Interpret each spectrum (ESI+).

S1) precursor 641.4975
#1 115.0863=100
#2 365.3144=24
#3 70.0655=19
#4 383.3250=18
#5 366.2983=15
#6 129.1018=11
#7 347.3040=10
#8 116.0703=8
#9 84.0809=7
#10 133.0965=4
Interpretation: Likely formula C36H66N2O7 ([M+H]+, ion C36H67N2O7+). The selected precursor is its M+2 isotope peak. Retention time: 22.3 min.

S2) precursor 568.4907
#1 76.0396=100 = C2H6NO2+
#2 332.2242=54
#3 250.2517=43 = C17H32N+
#4 326.2670=38
#5 95.0855=18 = C7H11+
#6 81.0700=14 = C6H9+
#7 69.0702=13 = C5H9+
#8 109.1008=13 = C8H13+
#9 135.1164=13 = C10H15+
#10 97.1011=12 = C7H13+
Interpretation: Tentatively CC(C)CCCCCCCCCCCC(=O)OC(CCCCCCCCCCCC(C)C)CC(=O)NCC(=O)O or a related isomer (C34H65NO5, [M+H]+). Class: Carboxylic acids and derivatives. Retention time: 22.4 min.
Candidates for C34H65NO5 [M+H]+, with the chance of each: CC(C)CCCCCCCCCCCC(=O)OC(CCCCCCCCCCCC(C)C)CC(=O)NCC(=O)O 51%; none of these 49%

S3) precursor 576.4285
#1 318.2081=100 = C16H32NO3S+
#2 236.2363=69 = C16H30N+
#3 102.1276=47 = C6H16N+
#4 336.2391=19
#5 334.2392=17
#6 89.0600=17
#7 57.0703=14 = C4H9+
#8 335.2430=13 = C17H35O6+
#9 133.0854=12
#10 81.0699=12 = C6H9+
Interpretation: Tentatively CCCCCCCCCCCC=CC(O)C(CS(=O)(=O)O)NC(=O)C(O)CCCCCCCCCCCCC or a related isomer (C31H61NO6S, [M+H]+). Class: Fatty Acyls. Retention time: 22.5 min.
Candidates for C31H61NO6S [M+H]+, with the chance of each: CCCCCCCCCCCC=CC(O)C(CS(=O)(=O)O)NC(=O)C(O)CCCCCCCCCCCCC 12%; none of these 88%

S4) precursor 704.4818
#1 184.0726=100 = C5H15NO4P+
#2 563.5009=34 = C36H67O4+
#3 95.0857=11 = C7H11+
#4 83.0857=8 = C6H11+
#5 81.0702=7 = C6H9+
#6 97.1012=6 = C7H13+
#7 57.0704=6 = C4H9+
#8 308.2938=6 = C20H38NO+
#9 69.0702=6 = C5H9+
#10 71.0859=5 = C5H11+
Interpretation: Tentatively the lipid PS 31:0 (C37H72NO10P, [M+H-H2O]+). Retention time: 22.5 min.

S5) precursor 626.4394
#1 528.4730=100 = C33H63NNaO2+ (H2O4S lost)
#2 354.2062=23 = C17H33NNaO3S+
#3 115.0864=11
#4 250.2523=9 = C17H32N+
#5 294.2388=6 = C16H33NNaO2+
#6 544.4664=5
#7 526.4537=5
#8 316.2597=4 = C19H35NNaO+
Interpretation: Likely formula C33H65NO6S ([M+Na]+, ion C33H65NNaO6S+). Class: Fatty Acyls. Retention time: 22.6 min.
Candidates for C33H65NO6S [M+Na]+, with the chance of each: CC(C)CCCCCCCCCC=CC(O)C(CS(=O)(=O)O)NC(=O)C(O)CCCCCCCCCCCC(C)C (in silico) 18%; CCCCCCCCCCCCC=CC(O)C(CS(=O)(=O)O)NC(=O)C(O)CCCCCCCCCCCCCC 4%; none of these 78%

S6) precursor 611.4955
#1 130.0494=100 = C5H8NO3+
#2 129.0654=41 = C5H9N2O2+
#3 147.0757=41 = C5H11N2O3+
#4 84.0445=30 = C4H6NO+
#5 240.2309=22 = C15H30NO+
#6 101.0709=18 = C4H9N2O+
#7 115.0864=17 = C5H11N2O+
#8 258.2413=10
#9 129.1019=10 = C6H13N2O+
#10 83.0604=8 = C4H7N2+
Interpretation: Likely formula C35H66N2O6 ([M+H]+, ion C35H67N2O6+). Retention time: 22.6 min.
Candidates for C35H66N2O6 [M+H]+, with the chance of each: CC(C)CCCCCCCCCCCC(=O)OC(CCCCCCCCCC(C)C)CC(=O)NC(CCC(N)=O)C(=O)O (in silico) 8%; CCCCCCCCCCCCCC(=O)OC(CCCCCCCCCCCCC)CC(=O)NC(CCC(N)=O)C(=O)O (in silico) 3%; none of these 89%

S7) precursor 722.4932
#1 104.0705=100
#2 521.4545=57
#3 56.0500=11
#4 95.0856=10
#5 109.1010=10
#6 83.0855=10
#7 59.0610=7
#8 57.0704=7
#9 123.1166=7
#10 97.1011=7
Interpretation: Candidate ion formulas, none certain: C37H73NO10P+ 0.71. Under C37H73NO10P+: main product ions: 521.4545 C33H61O4+, 123.1166 C9H15+, 109.1010 C8H13+, 104.0705 C4H10NO2+, 97.1011 C7H13+, 95.0856 C7H11+, 83.0855 C6H11+, 57.0704 C4H9+, 56.0500 C3H6N+. Retention time: 22.6 min.

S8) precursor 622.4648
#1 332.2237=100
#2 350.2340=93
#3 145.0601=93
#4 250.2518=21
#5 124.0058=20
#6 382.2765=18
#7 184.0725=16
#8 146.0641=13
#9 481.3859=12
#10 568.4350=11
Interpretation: Best ion formula, uncertain: C36H64NO7+. Another ion of the same compound would help confirm this. Retention time: 22.7 min.

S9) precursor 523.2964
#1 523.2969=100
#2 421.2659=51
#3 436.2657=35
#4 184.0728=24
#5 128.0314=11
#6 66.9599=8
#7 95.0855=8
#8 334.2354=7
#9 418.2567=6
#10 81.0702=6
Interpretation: Candidate ion formulas, none certain: C25H44N2NaO8+ 0.51. Top candidate: [M+Na]+ of C25H44N2O8. Under C25H44N2NaO8+: fragments: 436.2657 C22H39NNaO6+, 421.2659 C21H38N2NaO5+, 334.2354 C18H33NNaO3+, 184.0728 C10H11NNaO+, 128.0314 C3H7NNaO3+, 95.0855 C7H11+, 81.0702 C6H9+. Retention time: 23.0 min.

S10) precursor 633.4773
#1 633.4792=100 = precursor
#2 405.2705=19 = C21H38N2NaO4+
#3 391.2558=9 = C20H36N2NaO4+
#4 616.4504=8
#5 588.4575=7 = C34H63NNaO5+ (CH3NO lost)
#6 145.0604=6 = C5H9N2O3+
#7 123.0532=5 = C4H8N2NaO+
#8 505.4221=3
#9 211.1320=3 = C12H19O3+
#10 184.0734=2
Interpretation: Best ion formula, uncertain: C35H66N2NaO6+. Retention time: 23.1 min.

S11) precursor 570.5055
#1 312.2885=100 = C19H38NO2+
#2 76.0396=91 = C2H6NO2+
#3 552.4963=75 = C34H66NO4+ (H2O lost)
#4 294.2779=66 = C19H36NO+
#5 89.0598=41
#6 133.0853=33
#7 534.4872=26 = C34H64NO3+ (2 H2O lost)
#8 312.2520=26 = C18H34NO3+
#9 240.2312=23 = C15H30NO+
#10 81.0699=13 = C6H9+
Interpretation: Likely formula C34H67NO5 ([M+H]+, ion C34H68NO5+). Retention time: 23.1 min.

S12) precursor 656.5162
#1 129.1017=100 = C6H13N2O+
#2 84.0809=69 = C5H10N+
#3 398.3436=56
#4 397.3407=36 = C23H45N2O3+
#5 130.0494=31 = C5H8NO3+
#6 147.1122=27 = C6H15N2O2+
#7 130.0858=20 = C6H12NO2+
#8 130.1054=19
#9 129.0654=18 = C5H9N2O2+
#10 294.2419=16 = C18H32NO2+
Interpretation: Best ion formula, uncertain: C36H70N3O7+. Another ion of the same compound would help confirm this. Retention time: 23.2 min.

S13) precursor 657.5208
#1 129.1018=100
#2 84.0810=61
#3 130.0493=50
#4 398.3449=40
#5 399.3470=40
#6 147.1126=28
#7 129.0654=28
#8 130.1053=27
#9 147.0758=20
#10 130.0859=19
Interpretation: By mass alone: 147.1126 C6H15N2O2+, 147.0758 C5H11N2O3+, 130.0859 C6H12NO2+, 130.0493 C5H8NO3+, 129.1018 C6H13N2O+, 129.0654 C5H9N2O2+, 84.0810 C5H10N+. Often a marker: 84.0810 (lysine or pipecolate immonium); isomers are possible. Candidate ion formulas, none certain: C37H73N2O5S+ 0.27. Retention time: 23.2 min.

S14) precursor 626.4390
#1 528.4728=100 = C33H63NNaO2+ (H2O4S lost)
#2 368.3506=37 = C23H46NO2+
#3 354.2057=23 = C17H33NNaO3S+
#4 250.2521=12 = C17H32N+
#5 526.4581=8
#6 123.1163=8 = C9H15+
#7 544.4694=8 = C33H63NNaO3+ (H2O3S lost)
#8 115.0864=7
#9 311.2941=5 = C20H39O2+
#10 294.2382=4
Interpretation: Likely formula C33H65NO6S ([M+Na]+, ion C33H65NNaO6S+). Class: Fatty Acyls. Retention time: 23.4 min.
Candidates for C33H65NO6S [M+Na]+, with the chance of each: CC(C)CCCCCCCCCC=CC(O)C(CS(=O)(=O)O)NC(=O)C(O)CCCCCCCCCCCC(C)C (in silico) 18%; CCCCCCCCCCCCC=CC(O)C(CS(=O)(=O)O)NC(=O)C(O)CCCCCCCCCCCCCC 4%; none of these 78%

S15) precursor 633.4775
#1 633.4794=100 = precursor
#2 405.2703=16 = C21H38N2NaO4+
#3 391.2547=11 = C20H36N2NaO4+
#4 616.4504=10
#5 505.4228=6
#6 588.4581=6 = C34H63NNaO5+ (CH3NO lost)
#7 123.0529=4 = C4H8N2NaO+
#8 169.0583=3 = C5H10N2NaO3+
#9 151.0471=1 = C5H8N2NaO2+
#10 74.0966=1 = C4H12N+
Interpretation: Best ion formula, uncertain: C35H66N2NaO6+. Retention time: 23.4 min.

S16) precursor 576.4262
#1 332.2233=100
#2 318.2081=69 = C16H32NO3S+
#3 250.2518=63 = C17H32N+
#4 236.2366=46 = C16H30N+
#5 150.0209=15 = C4H8NO3S+
#6 334.2375=13
#7 69.0702=10 = C5H9+
#8 95.0854=10 = C7H11+
#9 81.0700=9 = C6H9+
#10 124.0057=8 = C2H6NO3S+
Interpretation: Likely formula C31H61NO6S ([M+H]+, ion C31H62NO6S+). Class: Fatty Acyls. Retention time: 23.6 min.

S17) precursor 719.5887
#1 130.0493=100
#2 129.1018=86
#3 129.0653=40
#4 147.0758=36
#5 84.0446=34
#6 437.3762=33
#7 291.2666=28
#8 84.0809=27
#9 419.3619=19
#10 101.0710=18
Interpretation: By mass alone: 147.0758 C5H11N2O3+, 130.0493 C5H8NO3+, 129.1018 C6H13N2O+, 129.0653 C5H9N2O2+, 101.0710 C4H9N2O+, 84.0809 C5H10N+, 84.0446 C4H6NO+. Often a marker: 84.0809 (lysine or pipecolate immonium), 84.0446 (glutamate or glutamine fragment); isomers are possible. Retention time: 23.6 min.

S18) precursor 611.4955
#1 130.0493=100 = C5H8NO3+
#2 129.0654=44 = C5H9N2O2+
#3 147.0757=32 = C5H11N2O3+
#4 84.0445=31 = C4H6NO+
#5 115.0863=22 = C5H11N2O+
#6 101.0708=18 = C4H9N2O+
#7 129.1018=17 = C6H13N2O+
#8 254.2467=17 = C16H32NO+
#9 240.2310=15 = C15H30NO+
#10 84.0809=15 = C5H10N+
Interpretation: Likely formula C35H66N2O6 ([M+H]+, ion C35H67N2O6+). Class: Carboxylic acids and derivatives. Retention time: 23.7 min.
Candidates for C35H66N2O6 [M+H]+, with the chance of each: CC(C)CCCCCCCCCCCC(=O)OC(CCCCCCCCCC(C)C)CC(=O)NC(CCC(N)=O)C(=O)O (in silico) 8%; CCCCCCCCCCCCCC(=O)OC(CCCCCCCCCCCCC)CC(=O)NC(CCC(N)=O)C(=O)O (in silico) 3%; none of these 89%

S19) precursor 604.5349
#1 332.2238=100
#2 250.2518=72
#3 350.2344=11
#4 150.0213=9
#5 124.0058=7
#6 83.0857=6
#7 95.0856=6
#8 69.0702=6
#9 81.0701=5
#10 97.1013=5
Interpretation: By mass alone: 97.1013 C7H13+, 95.0856 C7H11+, 83.0857 C6H11+, 81.0701 C6H9+, 69.0702 C5H9+. Retention time: 23.8 min.

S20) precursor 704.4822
#1 184.0726=100 = C5H15NO4P+
#2 563.5009=38 = C36H67O4+
#3 95.0856=11 = C7H11+
#4 81.0700=9 = C6H9+
#5 57.0704=8 = C4H9+
#6 109.1012=8 = C8H13+
#7 71.0860=8 = C5H11+
#8 97.1012=7 = C7H13+
#9 83.0858=6 = C6H11+
#10 86.0967=5 = C5H12N+
Interpretation: Tentatively the lipid PS 31:0 (C37H72NO10P, [M+H-H2O]+). Retention time: 23.8 min.

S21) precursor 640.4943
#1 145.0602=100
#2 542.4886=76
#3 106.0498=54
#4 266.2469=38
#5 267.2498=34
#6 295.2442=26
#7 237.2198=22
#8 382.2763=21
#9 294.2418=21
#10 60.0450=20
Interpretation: Tentatively CCCCCCCCCC=CCCCCCCCCCC(=O)OC(CCC)CCCCCC(=O)NCC(=O)NC(CO)C(=O)O or a related isomer (C36H66N2O7, [M+H]+). Class: Carboxylic acids and derivatives. The selected precursor is its M+1 isotope peak. Retention time: 24.0 min.

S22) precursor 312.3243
#1 312.3246=100 = precursor
#2 76.0396=24
#3 97.1011=6 = C7H13+
#4 121.1009=5 = C9H13+
#5 83.0857=5 = C6H11+
#6 135.1161=5 = C10H15+
#7 69.0703=5 = C5H9+
#8 81.0700=2 = C6H9+
#9 57.0704=2 = C4H9+
#10 219.2086=2
Interpretation: Best ion formula, uncertain: C20H42NO+. The call may need more than this one scan. Retention time: 24.0 min.

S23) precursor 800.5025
#1 184.0726=100 = C5H15NO4P+
#2 546.4141=26 = C33H56NO5+
#3 142.1221=25 = C8H16NO+
#4 561.4152=19 = C34H57O6+
#5 299.1853=15 = C16H27O5+
#6 225.1471=13
#7 210.1474=9
#8 95.0854=7 = C7H11+
#9 203.1275=7 = C10H19O4+
#10 81.0700=7 = C6H9+
Interpretation: Tentatively the lipid PS 36:4;O (C42H74NO11P, [M+H]+). Retention time: 24.0 min.

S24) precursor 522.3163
#1 184.0726=100 = C5H15NO4P+
#2 95.0855=18 = C7H11+
#3 81.0702=14 = C6H9+
#4 57.0704=9 = C4H9+
#5 67.0545=8 = C5H7+
#6 109.1010=7 = C8H13+
#7 83.0858=7 = C6H11+
#8 121.1008=6 = C9H13+
#9 69.0702=6 = C5H9+
Interpretation: Best ion formula, uncertain: C25H49NO8P+. Retention time: 24.0 min.

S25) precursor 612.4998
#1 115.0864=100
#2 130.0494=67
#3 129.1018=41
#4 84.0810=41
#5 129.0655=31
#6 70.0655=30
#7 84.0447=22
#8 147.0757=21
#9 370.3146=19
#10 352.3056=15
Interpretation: Likely formula C35H66N2O6 ([M+H]+, ion C35H67N2O6+). The selected precursor is its M+1 isotope peak. Retention time: 24.0 min.

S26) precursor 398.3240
#1 74.0967=100 = C4H12N+
Interpretation: Best ion formula, uncertain: C23H44NO4+. Retention time: 24.1 min.

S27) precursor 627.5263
#1 115.0864=100 = C5H11N2O+
#2 351.2986=22
#3 70.0655=21 = C4H8N+
#4 352.2829=14 = C21H38NO3+
#5 529.4767=12
#6 145.0603=11 = C5H9N2O3+
#7 333.2889=11 = C21H37N2O+
#8 369.3098=10 = C21H41N2O3+
#9 116.0704=9 = C5H10NO2+
#10 106.0497=7 = C3H8NO3+
Interpretation: Likely formula C36H70N2O6 ([M+H]+, ion C36H71N2O6+). Retention time: 24.1 min.

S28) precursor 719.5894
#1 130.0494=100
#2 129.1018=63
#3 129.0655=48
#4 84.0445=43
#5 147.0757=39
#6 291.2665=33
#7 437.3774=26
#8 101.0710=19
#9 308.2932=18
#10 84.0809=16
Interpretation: By mass alone: 147.0757 C5H11N2O3+, 130.0494 C5H8NO3+, 129.1018 C6H13N2O+, 129.0655 C5H9N2O2+, 101.0710 C4H9N2O+, 84.0809 C5H10N+, 84.0445 C4H6NO+. Often a marker: 84.0809 (lysine or pipecolate immonium), 84.0445 (glutamate or glutamine fragment); isomers are possible. Retention time: 24.2 min.

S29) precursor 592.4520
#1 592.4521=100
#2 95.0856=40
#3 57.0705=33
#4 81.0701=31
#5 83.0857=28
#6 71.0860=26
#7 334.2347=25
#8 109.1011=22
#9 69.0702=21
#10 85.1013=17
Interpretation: By mass alone: 109.1011 C8H13+, 95.0856 C7H11+, 85.1013 C6H13+, 83.0857 C6H11+, 81.0701 C6H9+, 71.0860 C5H11+, 69.0702 C5H9+. Retention time: 24.2 min.

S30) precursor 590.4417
#1 332.2236=100 = C17H34NO3S+
#2 250.2520=67 = C17H32N+
#3 336.2381=29 = C16H34NO6+
#4 335.2447=22
#5 572.4571=15
#6 354.2485=13
#7 95.0856=12 = C7H11+
#8 97.1012=10 = C7H13+
#9 69.0703=10 = C5H9+
#10 81.0700=9 = C6H9+
Interpretation: Tentatively CC(C)CCCCCCCCCC=CC(O)C(CS(=O)(=O)O)NC(=O)C(O)CCCCCCCCCCC(C)C or a related isomer (C32H63NO6S, [M+H]+). Retention time: 24.3 min.
Candidates, with the chance of each: CC(C)CCCCCCCCCC=CC(O)C(CS(=O)(=O)O)NC(=O)C(O)CCCCCCCCCCC(C)C as [M+H]+ 25%; CCCCCCCCCCCCC=CC(O)C(CS(=O)(=O)O)NC(=O)C(O)CCCCCCCCCCCCC as [M+H]+ 10%; RIF-1, CC(C)CCCCCCCCCCC(O)C(=O)NC(CS(=O)(=O)O)C(O)CC(O)CCCCCCCCCC(C)C as [M+H-H2O]+ 3%; none of these 62%

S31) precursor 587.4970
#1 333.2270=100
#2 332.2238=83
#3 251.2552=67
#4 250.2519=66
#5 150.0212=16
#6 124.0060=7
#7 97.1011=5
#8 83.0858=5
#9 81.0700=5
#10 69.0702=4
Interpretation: By mass alone: 97.1011 C7H13+, 83.0858 C6H11+. Retention time: 24.3 min.

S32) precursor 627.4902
#1 115.0863=100 = C5H11N2O+
#2 351.2987=22 = C21H39N2O2+
#3 70.0655=21 = C4H8N+
#4 145.0600=16 = C5H9N2O3+
#5 352.2827=15 = C21H38NO3+
#6 106.0496=11 = C3H8NO3+
#7 333.2884=9 = C21H37N2O+
#8 369.3094=9 = C21H41N2O3+
#9 266.2460=9
#10 116.0704=9 = C5H10NO2+
Interpretation: Likely formula C35H66N2O7 ([M+H]+, ion C35H67N2O7+). Class: Carboxylic acids and derivatives. Retention time: 24.4 min.

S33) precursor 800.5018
#1 184.0725=100 = C5H15NO4P+
#2 546.4137=32 = C33H56NO5+
#3 299.1847=23 = C16H27O5+
#4 561.4122=20 = C34H57O6+
#5 142.1224=20 = C8H16NO+
#6 225.1475=17 = C13H21O3+
#7 203.1271=10 = C10H19O4+
#8 210.1482=10 = C12H20NO2+
#9 81.0700=10 = C6H9+
#10 521.3783=8
Interpretation: Tentatively the lipid PS 36:4;O (C42H74NO11P, [M+H]+). Retention time: 24.4 min.

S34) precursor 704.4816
#1 184.0725=100 = C5H15NO4P+
#2 563.5006=36 = C36H67O4+
#3 95.0855=10 = C7H11+
#4 81.0701=7 = C6H9+
#5 71.0859=7 = C5H11+
#6 83.0857=7 = C6H11+
#7 109.1010=7 = C8H13+
#8 57.0705=6 = C4H9+
#9 97.1012=6 = C7H13+
#10 69.0703=5 = C5H9+
Interpretation: Tentatively the lipid PS 31:0 (C37H72NO10P, [M+H-H2O]+). Retention time: 24.4 min.

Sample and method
Organism or sample type: Aquimarina amphilecti
Mass spectrometer: Q Exactive Plus
Preparation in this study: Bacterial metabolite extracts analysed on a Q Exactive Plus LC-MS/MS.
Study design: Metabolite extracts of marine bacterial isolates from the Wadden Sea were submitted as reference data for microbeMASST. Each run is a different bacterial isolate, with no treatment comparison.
Setting: Wadden Sea isolate
Material: bacterial metabolite extract
Project: microbeMASST submission MPI Bremen
